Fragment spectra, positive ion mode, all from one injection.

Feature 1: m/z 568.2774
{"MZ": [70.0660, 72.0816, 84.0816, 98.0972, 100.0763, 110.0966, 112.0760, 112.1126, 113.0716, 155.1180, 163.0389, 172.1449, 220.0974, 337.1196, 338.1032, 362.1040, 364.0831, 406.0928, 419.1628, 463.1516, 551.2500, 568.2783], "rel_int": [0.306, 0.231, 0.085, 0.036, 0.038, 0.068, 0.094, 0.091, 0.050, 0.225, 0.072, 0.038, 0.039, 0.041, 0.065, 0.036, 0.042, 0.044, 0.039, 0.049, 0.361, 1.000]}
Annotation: Fragment formulas: 551.2500 C29H35N4O7+, 155.1180 C8H15N2O+, 112.1126 C7H14N+, 112.0760 C6H10NO+, 72.0816 C4H10N+, 70.0660 C4H8N+. Ion formula probably C29H38N5O7+. Estimated probability 0.57. Energy setting: 27.5.

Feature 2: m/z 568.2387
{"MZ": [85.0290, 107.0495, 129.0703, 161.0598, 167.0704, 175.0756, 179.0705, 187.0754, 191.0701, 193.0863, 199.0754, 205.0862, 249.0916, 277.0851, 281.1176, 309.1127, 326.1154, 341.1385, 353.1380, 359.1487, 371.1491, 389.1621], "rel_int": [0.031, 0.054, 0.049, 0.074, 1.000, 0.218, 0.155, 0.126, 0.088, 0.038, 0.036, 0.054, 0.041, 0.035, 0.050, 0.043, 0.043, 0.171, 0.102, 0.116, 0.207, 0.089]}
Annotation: [M+NH4]+ of C27H34O12; a weak lead is Scorzonoside, COc1cc(C2Oc3c(OC)cc(C=CCO)cc3C2CO)cc(OC)c1OC1OC(CO)C(O)C(O)C1O or something close to it. Class: 2-arylbenzofuran flavonoids. Estimated probability 0.52. Energy setting: 27.5.
Structure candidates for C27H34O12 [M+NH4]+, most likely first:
- 0.13 Scorzonoside, COc1cc(C2Oc3c(OC)cc(C=CCO)cc3C2CO)cc(OC)c1OC1OC(CO)C(O)C(O)C1O
- 0.04 COc1cc(C2Oc3c(OC)cc(C=CCO)cc3C2COC2OC(CO)C(O)C(O)C2O)cc(OC)c1O
- 0.83 something else

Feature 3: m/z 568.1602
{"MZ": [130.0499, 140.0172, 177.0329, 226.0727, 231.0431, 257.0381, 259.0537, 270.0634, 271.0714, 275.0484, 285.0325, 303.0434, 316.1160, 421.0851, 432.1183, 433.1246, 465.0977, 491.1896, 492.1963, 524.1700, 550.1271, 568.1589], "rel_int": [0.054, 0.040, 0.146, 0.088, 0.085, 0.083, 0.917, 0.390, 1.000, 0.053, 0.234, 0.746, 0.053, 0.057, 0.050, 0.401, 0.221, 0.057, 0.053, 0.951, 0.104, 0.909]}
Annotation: Neutral losses: CO2 to 524.1700. Fragments with one fitting formula: 130.0499 C5H8NO3+. Candidate ion formulas, none certain: C24H30N3O11S+, score 0.45. Energy setting: 27.5.

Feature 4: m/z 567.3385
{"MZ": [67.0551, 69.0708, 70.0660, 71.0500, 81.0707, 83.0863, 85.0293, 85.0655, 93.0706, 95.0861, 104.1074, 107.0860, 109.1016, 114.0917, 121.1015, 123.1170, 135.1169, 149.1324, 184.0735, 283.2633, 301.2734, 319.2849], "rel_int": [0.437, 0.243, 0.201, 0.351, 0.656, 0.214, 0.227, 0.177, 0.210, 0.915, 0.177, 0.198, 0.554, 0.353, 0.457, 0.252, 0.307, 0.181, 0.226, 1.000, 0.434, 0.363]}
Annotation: Fragments with one fitting formula: 135.1169 C10H15+, 121.1015 C9H13+, 114.0917 C6H12NO+, 109.1016 C8H13+, 95.0861 C7H11+. Energy setting: 27.5.

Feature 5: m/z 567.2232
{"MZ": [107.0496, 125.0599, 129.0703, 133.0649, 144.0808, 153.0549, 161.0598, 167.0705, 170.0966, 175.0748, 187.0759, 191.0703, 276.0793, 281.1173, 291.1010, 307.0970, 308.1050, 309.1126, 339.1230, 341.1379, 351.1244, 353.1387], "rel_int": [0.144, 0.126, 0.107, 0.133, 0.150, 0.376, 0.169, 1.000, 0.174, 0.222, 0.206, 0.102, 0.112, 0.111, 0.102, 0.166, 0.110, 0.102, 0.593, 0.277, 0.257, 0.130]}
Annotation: Fragments: 341.1379 C20H21O5+, 339.1230 C20H19O5+, 167.0705 C9H11O3+, 153.0549 C8H9O3+. Ion formula probably C31H35O10+. Estimated probability 0.77. Energy setting: 27.5.

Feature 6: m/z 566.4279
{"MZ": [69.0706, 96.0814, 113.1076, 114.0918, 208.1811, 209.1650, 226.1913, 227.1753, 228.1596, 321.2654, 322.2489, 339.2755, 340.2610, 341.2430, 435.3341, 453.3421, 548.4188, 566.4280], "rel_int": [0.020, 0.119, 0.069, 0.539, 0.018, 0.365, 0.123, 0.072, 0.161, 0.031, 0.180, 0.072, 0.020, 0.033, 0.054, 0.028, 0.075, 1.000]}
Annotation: Neutral losses: H2O to 548.4188. Assigned ions: 322.2489 C18H32N3O2+, 228.1596 C12H22NO3+, 209.1650 C12H21N2O+, 114.0918 C6H12NO+. Tentatively O=C1CCCCCNC(=O)CCCCCNC(=O)CCCCCNC(=O)CCCCCNC(=O)CCCCCN1 (C30H55N5O5, [M+H]+). Estimated probability 0.58. Energy setting: 27.5.
Structure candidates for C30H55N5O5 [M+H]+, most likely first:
- 0.58 O=C1CCCCCNC(=O)CCCCCNC(=O)CCCCCNC(=O)CCCCCNC(=O)CCCCCN1
- 0.42 something else

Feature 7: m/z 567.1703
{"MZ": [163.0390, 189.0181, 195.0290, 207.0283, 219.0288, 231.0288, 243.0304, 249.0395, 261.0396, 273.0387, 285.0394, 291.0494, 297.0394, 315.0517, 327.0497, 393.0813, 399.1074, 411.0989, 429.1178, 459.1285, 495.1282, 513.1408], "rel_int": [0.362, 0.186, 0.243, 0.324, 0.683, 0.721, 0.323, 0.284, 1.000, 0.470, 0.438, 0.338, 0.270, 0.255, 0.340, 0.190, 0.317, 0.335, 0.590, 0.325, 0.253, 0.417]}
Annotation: Assigned ions: 513.1408 C26H25O11+, 429.1178 C22H21O9+, 285.0394 C15H9O6+, 261.0396 C13H9O6+, 231.0288 C12H7O5+, 219.0288 C11H7O5+. [M+H]+ of C26H30O14; a weak lead is O=C1CC(c2ccc(O)cc2)Oc2c1c(O)c(C1OCC(O)C(O)C1O)c(O)c2C1OC(CO)C(O)C(O)C1O or something close to it. Class: Flavonoids. Estimated probability 0.51. Energy setting: 27.5.
Structure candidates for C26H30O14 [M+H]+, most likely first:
- 0.13 O=C1CC(c2ccc(O)cc2)Oc2c1c(O)c(C1OC(CO)C(O)C(O)C1O)c(O)c2C1OCC(O)C(O)C1O
- 0.11 O=C1CC(c2ccc(O)cc2)Oc2c1c(O)c(C1OCC(O)C(O)C1O)c(O)c2C1OC(CO)C(O)C(O)C1O
- 0.76 something else

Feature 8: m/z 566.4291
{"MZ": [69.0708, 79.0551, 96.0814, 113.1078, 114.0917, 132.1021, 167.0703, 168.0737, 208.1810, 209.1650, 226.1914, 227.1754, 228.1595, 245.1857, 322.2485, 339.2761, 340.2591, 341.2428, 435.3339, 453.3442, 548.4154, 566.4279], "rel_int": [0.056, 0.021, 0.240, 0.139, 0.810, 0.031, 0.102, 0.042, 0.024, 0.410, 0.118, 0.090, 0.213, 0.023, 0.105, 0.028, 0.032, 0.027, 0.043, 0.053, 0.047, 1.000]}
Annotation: Fragments with one fitting formula: 114.0917 C6H12NO+, 113.1078 C6H13N2+, 96.0814 C6H10N+. Candidate ion formulas, none certain: C30H56N5O5+, score 0.14. Energy setting: 27.5.

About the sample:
Organism listed for the study: Selaginella moellendorffii
MS platform: Q Exactive
Study: Reference metabolome of Selaginella moellendorffii, several tissues, redundant spectra removed
